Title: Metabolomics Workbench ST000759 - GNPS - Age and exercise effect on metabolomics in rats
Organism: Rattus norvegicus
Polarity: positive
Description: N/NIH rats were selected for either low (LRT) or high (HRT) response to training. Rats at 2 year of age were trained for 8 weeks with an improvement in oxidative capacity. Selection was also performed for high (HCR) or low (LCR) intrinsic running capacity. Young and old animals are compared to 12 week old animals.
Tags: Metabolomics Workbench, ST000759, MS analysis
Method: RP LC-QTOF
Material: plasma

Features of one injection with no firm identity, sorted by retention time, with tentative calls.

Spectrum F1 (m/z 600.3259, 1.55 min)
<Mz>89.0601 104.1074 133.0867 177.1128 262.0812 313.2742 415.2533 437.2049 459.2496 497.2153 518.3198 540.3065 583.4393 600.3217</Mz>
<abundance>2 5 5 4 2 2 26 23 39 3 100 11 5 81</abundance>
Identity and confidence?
Neutral losses: C2H4O2 to 540.3065. Fragments with one fitting formula: 133.0867 C6H13O3+, 104.1074 C5H14NO+.

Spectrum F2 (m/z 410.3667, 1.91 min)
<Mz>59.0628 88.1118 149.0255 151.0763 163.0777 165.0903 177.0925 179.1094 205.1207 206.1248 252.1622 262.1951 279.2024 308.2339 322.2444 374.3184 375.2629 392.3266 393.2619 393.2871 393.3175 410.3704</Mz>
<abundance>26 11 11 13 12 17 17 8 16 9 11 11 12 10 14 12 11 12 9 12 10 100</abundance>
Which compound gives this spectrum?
Fragments with one fitting formula: 88.1118 C5H14N+.

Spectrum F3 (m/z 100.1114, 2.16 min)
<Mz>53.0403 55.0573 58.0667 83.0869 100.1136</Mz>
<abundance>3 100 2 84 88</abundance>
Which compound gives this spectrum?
Ion formula probably C6H14N+. This scan alone may not settle the call.

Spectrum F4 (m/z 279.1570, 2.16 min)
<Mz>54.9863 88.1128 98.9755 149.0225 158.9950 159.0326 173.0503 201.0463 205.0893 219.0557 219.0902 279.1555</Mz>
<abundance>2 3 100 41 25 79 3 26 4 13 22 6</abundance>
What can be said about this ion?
Reads as calcium adduct ion (CaC10H27N2O4+).

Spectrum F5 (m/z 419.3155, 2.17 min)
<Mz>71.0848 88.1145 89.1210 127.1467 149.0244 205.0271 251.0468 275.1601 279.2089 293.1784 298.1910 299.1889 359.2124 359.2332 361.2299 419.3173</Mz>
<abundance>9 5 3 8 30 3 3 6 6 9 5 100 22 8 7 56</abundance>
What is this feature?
Ion C26H43O4+, likely [M+H]+ of C26H42O4; structure open.

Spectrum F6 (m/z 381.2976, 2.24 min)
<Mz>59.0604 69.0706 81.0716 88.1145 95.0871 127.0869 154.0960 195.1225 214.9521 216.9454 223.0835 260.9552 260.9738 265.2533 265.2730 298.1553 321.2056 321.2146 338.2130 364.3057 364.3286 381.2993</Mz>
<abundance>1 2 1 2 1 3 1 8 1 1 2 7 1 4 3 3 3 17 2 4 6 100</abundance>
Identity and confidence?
Fragments with one fitting formula: 69.0706 C5H9+, 59.0604 C2H7N2+.

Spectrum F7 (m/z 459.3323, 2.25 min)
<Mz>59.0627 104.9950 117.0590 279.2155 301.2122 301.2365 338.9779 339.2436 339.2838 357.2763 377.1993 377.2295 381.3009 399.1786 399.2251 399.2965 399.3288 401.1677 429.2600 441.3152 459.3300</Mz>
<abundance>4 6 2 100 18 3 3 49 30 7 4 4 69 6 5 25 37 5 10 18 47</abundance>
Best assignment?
The ion is C25H47O7+. This ion alone may not settle the call.

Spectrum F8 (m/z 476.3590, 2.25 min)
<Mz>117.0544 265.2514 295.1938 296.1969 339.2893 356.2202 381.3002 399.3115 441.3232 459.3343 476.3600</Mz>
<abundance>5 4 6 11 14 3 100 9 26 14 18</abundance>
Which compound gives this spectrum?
Ion formula probably C25H50NO7+.
Peaks: 117.0544: C5H9O3+; 265.2514: C18H33O+; 339.2893: C21H39O3+ (C4H11NO4 lost); 381.3002: C23H41O4+ (C2H9NO3 lost); 399.3115: C23H43O5+ (C2H7NO2 lost); 441.3232: C25H45O6+ (H2O + NH3 lost); 459.3343: C25H47O7+ (NH3 lost); 476.3600: C25H50NO7+ precursor

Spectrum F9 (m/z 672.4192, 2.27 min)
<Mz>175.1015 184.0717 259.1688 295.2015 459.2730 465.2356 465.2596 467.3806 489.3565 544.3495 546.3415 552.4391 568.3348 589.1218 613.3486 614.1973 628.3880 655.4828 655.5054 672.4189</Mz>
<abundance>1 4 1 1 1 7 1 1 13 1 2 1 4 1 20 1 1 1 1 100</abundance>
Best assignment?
Ion formula probably C33H64NNaO9P+.
Peaks: 459.2730: C20H44O9P+; 552.4391: C29H63NO6P+ (C4HNaO3 lost); 568.3348: C28H52NNaO7P+ (C5H12O2 lost); 613.3486: C30H55NaO9P+ (C3H9N lost); 672.4189: C33H64NNaO9P+ precursor

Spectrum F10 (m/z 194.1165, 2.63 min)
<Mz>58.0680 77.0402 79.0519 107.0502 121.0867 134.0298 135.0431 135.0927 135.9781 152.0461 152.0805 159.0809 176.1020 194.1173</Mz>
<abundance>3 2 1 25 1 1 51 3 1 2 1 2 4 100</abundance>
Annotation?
Ion formula probably C11H16NO2+. The call may need more than this one scan.
Peaks: 107.0502: C7H7O+ (C4H9NO lost); 135.0431: C8H7O2+ (C3H9N lost); 159.0809: C11H11O+ (H2O + NH3 lost); 194.1173: C11H16NO2+ precursor

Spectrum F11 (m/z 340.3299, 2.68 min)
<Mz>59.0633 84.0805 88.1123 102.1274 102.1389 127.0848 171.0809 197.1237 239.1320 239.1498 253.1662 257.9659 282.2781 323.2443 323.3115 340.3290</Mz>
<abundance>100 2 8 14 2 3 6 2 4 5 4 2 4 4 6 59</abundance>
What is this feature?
Fragments with one fitting formula: 102.1274 C6H16N+, 88.1123 C5H14N+.

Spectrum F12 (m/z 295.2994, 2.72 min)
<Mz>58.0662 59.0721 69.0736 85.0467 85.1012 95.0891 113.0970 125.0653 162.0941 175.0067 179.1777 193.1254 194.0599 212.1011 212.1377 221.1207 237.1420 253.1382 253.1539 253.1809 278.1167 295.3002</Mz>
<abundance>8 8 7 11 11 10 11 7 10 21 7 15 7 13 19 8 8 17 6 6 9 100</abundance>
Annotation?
Fragments with one fitting formula: 113.0970 C7H13O+, 85.1012 C6H13+, 58.0662 C3H8N+.

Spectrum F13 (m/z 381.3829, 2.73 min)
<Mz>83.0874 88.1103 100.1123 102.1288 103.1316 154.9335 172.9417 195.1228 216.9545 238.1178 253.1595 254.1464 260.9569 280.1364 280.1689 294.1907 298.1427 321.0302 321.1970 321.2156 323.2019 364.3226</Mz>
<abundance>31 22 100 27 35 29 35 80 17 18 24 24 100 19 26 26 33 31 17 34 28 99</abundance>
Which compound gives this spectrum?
Fragments with one fitting formula: 102.1288 C6H16N+, 100.1123 C6H14N+.

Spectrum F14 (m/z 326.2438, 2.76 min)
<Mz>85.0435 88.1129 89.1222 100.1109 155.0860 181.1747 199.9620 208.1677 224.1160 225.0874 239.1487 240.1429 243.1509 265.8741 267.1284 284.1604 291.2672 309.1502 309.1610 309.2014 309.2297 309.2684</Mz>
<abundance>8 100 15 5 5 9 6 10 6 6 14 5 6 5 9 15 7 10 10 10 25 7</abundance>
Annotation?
Fragments with one fitting formula: 88.1129 C5H14N+.

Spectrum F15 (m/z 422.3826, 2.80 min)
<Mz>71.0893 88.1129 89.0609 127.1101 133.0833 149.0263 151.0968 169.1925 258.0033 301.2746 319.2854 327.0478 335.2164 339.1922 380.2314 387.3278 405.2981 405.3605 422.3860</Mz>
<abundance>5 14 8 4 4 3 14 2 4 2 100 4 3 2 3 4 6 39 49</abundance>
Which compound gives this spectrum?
Fragments with one fitting formula: 89.0609 C4H9O2+, 88.1129 C5H14N+.

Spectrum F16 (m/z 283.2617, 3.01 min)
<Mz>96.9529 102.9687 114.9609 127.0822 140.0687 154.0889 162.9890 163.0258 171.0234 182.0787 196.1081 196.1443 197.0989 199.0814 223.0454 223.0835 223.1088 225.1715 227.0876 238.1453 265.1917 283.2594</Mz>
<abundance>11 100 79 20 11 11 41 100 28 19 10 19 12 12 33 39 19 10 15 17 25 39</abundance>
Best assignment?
The ion is C18H35O2+. This scan alone may not settle the call. Some main peaks are unassigned, so the spectrum may be mixed.

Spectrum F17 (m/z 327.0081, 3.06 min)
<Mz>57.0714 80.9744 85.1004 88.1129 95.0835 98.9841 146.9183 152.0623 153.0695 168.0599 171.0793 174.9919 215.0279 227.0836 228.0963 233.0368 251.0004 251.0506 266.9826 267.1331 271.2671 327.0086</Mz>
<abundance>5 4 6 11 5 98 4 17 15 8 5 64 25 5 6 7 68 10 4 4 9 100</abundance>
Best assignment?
Ion C9H19Cl3O4P+, likely [M+H]+ of C9H18Cl3O4P; structure open. Likely class: Organic phosphoric acids and derivatives.
Structure candidates for C9H18Cl3O4P [M+H]+, most likely first: Tris(1-chloro-2-propyl)phosphate, CC(CCl)OP(=O)(OC(C)CCl)OC(C)CCl 14%; Tris(3-chloropropyl) phosphate, O=P(OCCCCl)(OCCCCl)OCCCCl 3%; something else 83%
Peaks: 85.1004: C6H13+; 171.0793: C5H16O4P+ (C4H3Cl3 lost); 327.0086: C9H19Cl3O4P+ precursor

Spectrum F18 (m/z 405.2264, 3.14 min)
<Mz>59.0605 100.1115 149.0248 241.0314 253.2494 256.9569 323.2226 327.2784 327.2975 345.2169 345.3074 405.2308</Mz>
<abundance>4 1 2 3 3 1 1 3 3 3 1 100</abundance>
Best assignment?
Fragments with one fitting formula: 100.1115 C6H14N+, 59.0605 C2H7N2+.

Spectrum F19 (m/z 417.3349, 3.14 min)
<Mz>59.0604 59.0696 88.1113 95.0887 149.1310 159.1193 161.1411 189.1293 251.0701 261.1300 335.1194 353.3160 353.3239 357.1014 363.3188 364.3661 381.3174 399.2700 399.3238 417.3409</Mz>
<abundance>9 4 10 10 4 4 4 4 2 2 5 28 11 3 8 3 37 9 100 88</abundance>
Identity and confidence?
Neutral losses: H2O to 399.3238, CH2O2 + H2O to 353.3160. Fragments with one fitting formula: 88.1113 C5H14N+, 59.0604 C2H7N2+.

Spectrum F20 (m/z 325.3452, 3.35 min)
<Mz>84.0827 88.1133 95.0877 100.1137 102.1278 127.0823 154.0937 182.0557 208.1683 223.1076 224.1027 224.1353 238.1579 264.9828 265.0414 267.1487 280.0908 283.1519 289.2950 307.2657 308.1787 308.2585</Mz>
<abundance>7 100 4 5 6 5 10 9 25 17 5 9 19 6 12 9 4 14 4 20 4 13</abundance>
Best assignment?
Fragments with one fitting formula: 102.1278 C6H16N+, 88.1133 C5H14N+.

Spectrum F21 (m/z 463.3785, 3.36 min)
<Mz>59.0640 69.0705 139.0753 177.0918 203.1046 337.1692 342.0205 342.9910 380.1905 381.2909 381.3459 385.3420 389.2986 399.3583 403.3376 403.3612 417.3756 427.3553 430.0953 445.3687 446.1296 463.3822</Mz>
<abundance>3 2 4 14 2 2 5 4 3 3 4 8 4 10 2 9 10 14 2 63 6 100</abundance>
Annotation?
Neutral losses: H2O to 445.3687, 2 H2O to 427.3553. Ranked ion formulas (unconfirmed): C29H51O4+ 0.92. The first would be C29H50O4 as [M+H]+. Under C29H51O4+: fragments: 445.3687 C29H49O3+, 427.3553 C29H47O2+, 417.3756 C28H49O2+, 177.0918 C11H13O2+, 139.0753 C8H11O2+.

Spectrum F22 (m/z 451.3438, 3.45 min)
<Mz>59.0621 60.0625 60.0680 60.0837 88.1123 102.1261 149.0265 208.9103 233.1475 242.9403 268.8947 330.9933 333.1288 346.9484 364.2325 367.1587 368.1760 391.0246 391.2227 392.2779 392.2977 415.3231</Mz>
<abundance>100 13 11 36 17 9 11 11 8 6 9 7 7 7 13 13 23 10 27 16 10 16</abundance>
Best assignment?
Neutral losses: 2 H2O to 415.3231. Fragments with one fitting formula: 88.1123 C5H14N+.
